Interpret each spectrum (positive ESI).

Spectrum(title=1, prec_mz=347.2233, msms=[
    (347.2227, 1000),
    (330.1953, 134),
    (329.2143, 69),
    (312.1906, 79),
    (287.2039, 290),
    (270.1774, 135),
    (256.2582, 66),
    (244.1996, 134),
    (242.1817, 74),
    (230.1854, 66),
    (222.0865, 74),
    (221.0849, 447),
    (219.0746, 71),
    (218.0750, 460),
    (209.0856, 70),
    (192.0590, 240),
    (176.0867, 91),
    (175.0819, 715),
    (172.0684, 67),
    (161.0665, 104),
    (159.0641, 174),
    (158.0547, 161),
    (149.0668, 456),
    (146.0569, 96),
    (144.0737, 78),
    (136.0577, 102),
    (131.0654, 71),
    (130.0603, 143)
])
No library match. Formula: undetermined. Precursor loses NH3 to 330.1953, C2H4O2 to 287.2039. Observed at 426 s.

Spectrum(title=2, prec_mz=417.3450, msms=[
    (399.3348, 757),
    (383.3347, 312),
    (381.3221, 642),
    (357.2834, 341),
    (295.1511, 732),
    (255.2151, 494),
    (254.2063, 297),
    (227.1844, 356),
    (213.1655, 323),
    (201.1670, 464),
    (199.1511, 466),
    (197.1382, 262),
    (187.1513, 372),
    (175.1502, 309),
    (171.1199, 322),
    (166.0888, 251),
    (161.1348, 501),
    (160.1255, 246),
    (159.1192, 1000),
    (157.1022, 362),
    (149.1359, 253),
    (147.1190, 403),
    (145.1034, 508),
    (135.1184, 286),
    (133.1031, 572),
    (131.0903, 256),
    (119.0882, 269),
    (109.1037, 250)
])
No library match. Formula: undetermined. Precursor loses H2O to 399.3348, 2 H2O to 381.3221. Low-mass fragments fit 135.1184 C10H15+. Observed at 437 s.

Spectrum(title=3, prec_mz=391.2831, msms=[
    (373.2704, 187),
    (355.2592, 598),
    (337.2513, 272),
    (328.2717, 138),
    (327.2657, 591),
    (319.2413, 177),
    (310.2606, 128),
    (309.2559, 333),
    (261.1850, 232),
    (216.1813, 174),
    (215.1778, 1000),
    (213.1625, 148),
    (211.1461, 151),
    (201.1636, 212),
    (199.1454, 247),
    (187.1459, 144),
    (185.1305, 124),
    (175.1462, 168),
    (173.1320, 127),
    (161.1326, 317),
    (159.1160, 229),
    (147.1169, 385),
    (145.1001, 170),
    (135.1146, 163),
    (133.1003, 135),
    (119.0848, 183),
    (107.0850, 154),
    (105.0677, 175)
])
Ion formula C24H39O4+; adduct and structure open. A better scan would help confirm this. (p = 0.97). Observed at 444 s.
Possible structures for C24H38O4 [M+H]+ (probability): 12-Ketolithocholic acid, CC(CCC(=O)O)C1CCC2C3CCC4CC(O)CCC4(C)C3CC(=O)C12C: 7%; 12alpha-hydroxy-3-oxo-5beta-cholan-24-oate, CC(CCC(=O)O)C1CCC2C3CCC4CC(=O)CCC4(C)C3CC(O)C12C: 5%; 3a,7k-chenodeoxy-cholic-acid, CC(CCC(=O)O)C1CCC2C3C(=O)CC4CC(O)CCC4(C)C3CCC12C: 4%; 3alpha,12beta-Dihydroxy-5beta-chol-9(11)-en-24-oic Acid, CC(CCC(=O)O)C1CCC2C3CCC4CC(O)CCC4(C)C3=CC(O)C12C: 3%; other: 81%
Peak assignments: 107.0850: C8H11+; 119.0848: C9H11+; 133.1003: C10H13+; 145.1001: C11H13+; 147.1169: C11H15+; 159.1160: C12H15+; 161.1326: C12H17+; 173.1320: C13H17+; 175.1462: C13H19+; 185.1305: C14H17+; 201.1636: C15H21+; 211.1461: C16H19+; 213.1625: C16H21+; 215.1778: C16H23+; 261.1850: C17H25O2+; 309.2559: C23H33+ (loss of CH6O4); 319.2413: C24H31+ (loss of H8O4); 327.2657: C23H35O+ (loss of CH2O2 + H2O); 337.2513: C24H33O+ (loss of 3 H2O); 355.2592: C24H35O2+ (loss of 2 H2O); 373.2704: C24H37O3+ (loss of H2O)

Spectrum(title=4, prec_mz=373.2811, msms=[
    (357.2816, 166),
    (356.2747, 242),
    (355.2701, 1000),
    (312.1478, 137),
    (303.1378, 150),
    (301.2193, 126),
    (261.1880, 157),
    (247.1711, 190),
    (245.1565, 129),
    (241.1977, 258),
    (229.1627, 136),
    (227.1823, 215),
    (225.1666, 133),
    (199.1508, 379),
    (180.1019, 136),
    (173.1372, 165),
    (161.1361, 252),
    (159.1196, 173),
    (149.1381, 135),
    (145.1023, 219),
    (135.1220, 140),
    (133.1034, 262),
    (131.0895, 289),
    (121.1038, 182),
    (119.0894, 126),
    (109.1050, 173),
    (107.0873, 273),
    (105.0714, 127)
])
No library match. Formula: undetermined. Precursor loses H2O to 355.2701. Low-mass fragments fit 149.1381 C5H17N4O+, 107.0873 C8H11+. Observed at 445 s.

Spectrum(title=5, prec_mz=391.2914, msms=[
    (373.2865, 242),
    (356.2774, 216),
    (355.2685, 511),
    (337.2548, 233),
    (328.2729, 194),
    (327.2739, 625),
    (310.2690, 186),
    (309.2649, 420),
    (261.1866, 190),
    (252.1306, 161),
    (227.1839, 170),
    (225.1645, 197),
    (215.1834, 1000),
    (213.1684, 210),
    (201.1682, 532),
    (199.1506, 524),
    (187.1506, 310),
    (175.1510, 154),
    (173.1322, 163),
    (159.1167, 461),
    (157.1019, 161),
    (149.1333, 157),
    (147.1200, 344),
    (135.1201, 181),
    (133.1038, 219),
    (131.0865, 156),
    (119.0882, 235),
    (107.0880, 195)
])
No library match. Formula: undetermined. Precursor loses 2 H2O to 355.2685, CH2O2 + H2O to 327.2739. Low-mass fragments fit 149.1333 C11H17+. Observed at 445 s.

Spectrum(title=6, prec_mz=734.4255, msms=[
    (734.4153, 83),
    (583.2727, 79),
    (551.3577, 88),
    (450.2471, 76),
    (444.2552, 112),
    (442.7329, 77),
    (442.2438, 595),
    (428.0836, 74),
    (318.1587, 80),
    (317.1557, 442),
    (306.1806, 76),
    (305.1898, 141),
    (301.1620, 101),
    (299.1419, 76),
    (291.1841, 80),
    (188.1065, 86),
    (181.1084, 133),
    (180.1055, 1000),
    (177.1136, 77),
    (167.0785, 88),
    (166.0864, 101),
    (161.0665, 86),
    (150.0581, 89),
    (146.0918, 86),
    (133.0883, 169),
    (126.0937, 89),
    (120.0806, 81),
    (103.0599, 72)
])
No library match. Formula candidates: C36H65NO12P+, score 0.17. Observed at 446 s.

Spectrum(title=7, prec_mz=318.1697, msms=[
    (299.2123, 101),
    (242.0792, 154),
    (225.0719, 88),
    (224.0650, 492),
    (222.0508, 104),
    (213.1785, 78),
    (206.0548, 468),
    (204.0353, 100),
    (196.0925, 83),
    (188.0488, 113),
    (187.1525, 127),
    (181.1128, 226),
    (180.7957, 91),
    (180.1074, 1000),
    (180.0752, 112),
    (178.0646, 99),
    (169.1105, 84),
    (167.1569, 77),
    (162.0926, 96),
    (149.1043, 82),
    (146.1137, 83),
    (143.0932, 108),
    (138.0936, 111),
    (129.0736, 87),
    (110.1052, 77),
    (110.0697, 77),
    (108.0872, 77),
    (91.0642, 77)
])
Tentative composition C18H24NO4+. Much of the strong signal is not assigned to this ion. Observed at 450 s.

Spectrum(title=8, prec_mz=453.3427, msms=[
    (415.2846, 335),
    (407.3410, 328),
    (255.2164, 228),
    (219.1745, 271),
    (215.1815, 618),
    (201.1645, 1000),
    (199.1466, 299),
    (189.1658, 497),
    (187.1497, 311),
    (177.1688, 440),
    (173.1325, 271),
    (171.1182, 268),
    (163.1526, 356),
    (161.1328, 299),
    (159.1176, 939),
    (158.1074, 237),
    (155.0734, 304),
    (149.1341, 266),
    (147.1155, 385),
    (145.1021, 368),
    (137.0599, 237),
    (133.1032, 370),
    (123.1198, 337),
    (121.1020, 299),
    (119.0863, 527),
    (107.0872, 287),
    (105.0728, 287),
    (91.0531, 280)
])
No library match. Formula: undetermined. Precursor loses CH2O2 to 407.3410. Low-mass fragments fit 149.1341 C11H17+, 121.1020 C9H13+, 107.0872 C8H11+. Observed at 464 s.

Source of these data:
Organism or sample type: Homo sapiens
Mass spectrometer: maXis
Study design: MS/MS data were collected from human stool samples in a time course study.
Method: maXis instrument, MS/MS
Material: stool
Study: Human Stool Study from Human Stool
